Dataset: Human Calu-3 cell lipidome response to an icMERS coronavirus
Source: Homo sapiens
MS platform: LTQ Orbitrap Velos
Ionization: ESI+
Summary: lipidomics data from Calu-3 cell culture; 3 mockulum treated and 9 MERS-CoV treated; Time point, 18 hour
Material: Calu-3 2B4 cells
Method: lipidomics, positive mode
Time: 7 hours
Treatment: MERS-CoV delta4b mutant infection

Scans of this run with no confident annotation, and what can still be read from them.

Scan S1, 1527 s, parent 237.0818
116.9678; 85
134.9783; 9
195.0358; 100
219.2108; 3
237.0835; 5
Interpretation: Probably not a sample metabolite as such: calcium adduct ion, CaC8H21O3S+.

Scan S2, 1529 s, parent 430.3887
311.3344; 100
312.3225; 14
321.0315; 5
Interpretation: Tentative composition C25H52NO4+. A better scan would help confirm this. Some main peaks are unassigned, so the spectrum may be mixed.

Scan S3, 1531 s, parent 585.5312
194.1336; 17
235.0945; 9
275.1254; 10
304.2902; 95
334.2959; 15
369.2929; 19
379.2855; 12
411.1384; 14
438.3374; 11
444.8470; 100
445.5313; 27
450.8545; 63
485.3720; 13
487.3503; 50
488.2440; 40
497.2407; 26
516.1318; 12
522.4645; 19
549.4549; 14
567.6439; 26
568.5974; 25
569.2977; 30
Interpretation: The ion is C36H70N2NaO2+. This ion alone may not settle the call. Some main peaks are unassigned, so the spectrum may be mixed.

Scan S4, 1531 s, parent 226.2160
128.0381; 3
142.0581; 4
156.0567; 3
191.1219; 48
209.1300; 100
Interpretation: The ion is C14H28NO+. A better scan would help confirm this. Some main peaks are unassigned, so the spectrum may be mixed.

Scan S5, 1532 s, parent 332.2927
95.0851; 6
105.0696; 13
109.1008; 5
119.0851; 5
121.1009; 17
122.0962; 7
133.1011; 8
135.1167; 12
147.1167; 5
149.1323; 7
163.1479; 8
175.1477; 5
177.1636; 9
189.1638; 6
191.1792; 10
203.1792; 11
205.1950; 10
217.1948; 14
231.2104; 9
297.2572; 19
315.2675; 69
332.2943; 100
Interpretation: Assigned ions: 315.2675 C22H35O+, 297.2572 C22H33+, 217.1948 C16H25+, 135.1167 C10H15+, 121.1009 C9H13+, 105.0696 C8H9+. A weak lead: FA 22:4 amide, C22H37NO, [M+H]+.

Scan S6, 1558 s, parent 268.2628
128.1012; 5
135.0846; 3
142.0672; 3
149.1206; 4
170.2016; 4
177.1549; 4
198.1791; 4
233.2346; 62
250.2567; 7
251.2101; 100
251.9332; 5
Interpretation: The ion is C17H34NO+. A better scan would help confirm this. Some main peaks are unassigned, so the spectrum may be mixed.

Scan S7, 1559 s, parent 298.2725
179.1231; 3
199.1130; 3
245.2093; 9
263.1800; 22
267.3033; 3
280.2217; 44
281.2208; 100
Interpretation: The ion is C18H36NO2+. A better scan would help confirm this. Some main peaks are unassigned, so the spectrum may be mixed.

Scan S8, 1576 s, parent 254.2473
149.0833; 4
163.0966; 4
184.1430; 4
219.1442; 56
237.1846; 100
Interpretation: The ion is C16H32NO+. A better scan would help confirm this. Some main peaks are unassigned, so the spectrum may be mixed.

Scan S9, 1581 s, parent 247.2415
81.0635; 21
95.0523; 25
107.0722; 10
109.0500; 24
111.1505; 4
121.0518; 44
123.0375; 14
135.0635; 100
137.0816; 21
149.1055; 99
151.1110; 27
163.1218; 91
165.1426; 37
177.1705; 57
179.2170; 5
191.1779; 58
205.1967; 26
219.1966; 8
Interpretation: The ion is C18H31+. A better scan would help confirm this. Some main peaks are unassigned, so the spectrum may be mixed.

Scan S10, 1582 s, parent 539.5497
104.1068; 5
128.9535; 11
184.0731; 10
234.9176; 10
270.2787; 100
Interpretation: Assigned ions: 270.2787 C17H36NO+, 104.1068 C5H14NO+. Tentative composition C34H71N2O2+.

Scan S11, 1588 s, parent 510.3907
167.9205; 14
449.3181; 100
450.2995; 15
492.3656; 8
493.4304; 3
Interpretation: Tentative composition C26H57NO6P+.

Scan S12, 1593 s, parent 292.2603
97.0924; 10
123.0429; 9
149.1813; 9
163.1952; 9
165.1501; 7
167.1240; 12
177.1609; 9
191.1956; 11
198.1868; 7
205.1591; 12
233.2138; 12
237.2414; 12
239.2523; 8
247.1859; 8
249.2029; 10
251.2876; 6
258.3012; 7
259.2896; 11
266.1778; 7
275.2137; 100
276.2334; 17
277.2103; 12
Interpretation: Tentative composition C17H35NNaO+. This ion alone may not settle the call. Some main peaks are unassigned, so the spectrum may be mixed.

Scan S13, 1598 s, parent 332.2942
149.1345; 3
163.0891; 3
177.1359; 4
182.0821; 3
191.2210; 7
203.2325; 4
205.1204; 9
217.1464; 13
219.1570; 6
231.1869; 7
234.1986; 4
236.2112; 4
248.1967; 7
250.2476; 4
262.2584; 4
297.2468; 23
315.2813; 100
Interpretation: The ion is C22H38NO+. A better scan would help confirm this. Some main peaks are unassigned, so the spectrum may be mixed.

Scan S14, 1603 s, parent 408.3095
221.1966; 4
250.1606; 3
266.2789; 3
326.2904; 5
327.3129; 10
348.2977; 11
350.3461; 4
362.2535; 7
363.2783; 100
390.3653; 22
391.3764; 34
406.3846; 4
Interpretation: Tentative composition C24H42NO4+.

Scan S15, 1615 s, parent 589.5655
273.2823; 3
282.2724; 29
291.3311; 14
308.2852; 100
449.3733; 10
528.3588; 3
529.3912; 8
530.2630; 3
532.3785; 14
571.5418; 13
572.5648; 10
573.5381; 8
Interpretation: Tentative composition C38H73N2O2+. A better scan would help confirm this.

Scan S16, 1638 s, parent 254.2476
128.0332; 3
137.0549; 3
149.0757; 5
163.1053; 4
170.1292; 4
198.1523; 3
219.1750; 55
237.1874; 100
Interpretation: The ion is C16H32NO+. A better scan would help confirm this. Some main peaks are unassigned, so the spectrum may be mixed.

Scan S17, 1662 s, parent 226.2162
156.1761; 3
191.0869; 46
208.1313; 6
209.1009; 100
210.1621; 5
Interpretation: The ion is C14H28NO+. A better scan would help confirm this. Some main peaks are unassigned, so the spectrum may be mixed.

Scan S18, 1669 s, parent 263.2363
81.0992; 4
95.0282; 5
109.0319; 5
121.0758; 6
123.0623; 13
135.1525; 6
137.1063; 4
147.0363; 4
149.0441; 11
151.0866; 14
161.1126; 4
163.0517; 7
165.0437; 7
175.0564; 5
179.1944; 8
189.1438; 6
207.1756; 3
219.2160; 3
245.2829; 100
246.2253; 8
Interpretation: The ion is C18H31O+. A better scan would help confirm this. Some main peaks are unassigned, so the spectrum may be mixed.

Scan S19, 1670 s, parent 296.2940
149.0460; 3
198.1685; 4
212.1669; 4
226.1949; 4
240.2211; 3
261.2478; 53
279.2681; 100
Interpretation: The ion is C19H38NO+. A better scan would help confirm this.

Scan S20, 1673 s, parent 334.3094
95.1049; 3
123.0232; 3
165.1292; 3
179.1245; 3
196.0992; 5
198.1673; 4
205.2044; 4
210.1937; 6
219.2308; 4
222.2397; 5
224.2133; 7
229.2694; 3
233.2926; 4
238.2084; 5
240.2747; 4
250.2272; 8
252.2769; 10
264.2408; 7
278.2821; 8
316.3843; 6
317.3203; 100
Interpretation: Tentative composition C22H40NO+. A better scan would help confirm this.

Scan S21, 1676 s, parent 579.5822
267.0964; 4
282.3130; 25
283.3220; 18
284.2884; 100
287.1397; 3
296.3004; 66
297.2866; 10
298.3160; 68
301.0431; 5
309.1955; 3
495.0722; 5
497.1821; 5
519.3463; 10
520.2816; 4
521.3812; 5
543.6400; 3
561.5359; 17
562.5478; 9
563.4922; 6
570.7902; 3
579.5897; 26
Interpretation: Tentative composition C37H75N2O2+. A better scan would help confirm this. Some main peaks are unassigned, so the spectrum may be mixed.

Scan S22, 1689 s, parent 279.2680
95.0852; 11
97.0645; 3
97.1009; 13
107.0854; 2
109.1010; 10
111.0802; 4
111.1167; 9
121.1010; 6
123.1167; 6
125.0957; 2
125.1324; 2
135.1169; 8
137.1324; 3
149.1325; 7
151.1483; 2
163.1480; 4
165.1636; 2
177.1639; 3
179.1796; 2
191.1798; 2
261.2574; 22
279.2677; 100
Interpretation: Main product ions: 261.2574 C19H33+, 97.1009 C7H13+. A weak lead: FA 19:1, C19H36O2, [M+H-H2O]+.
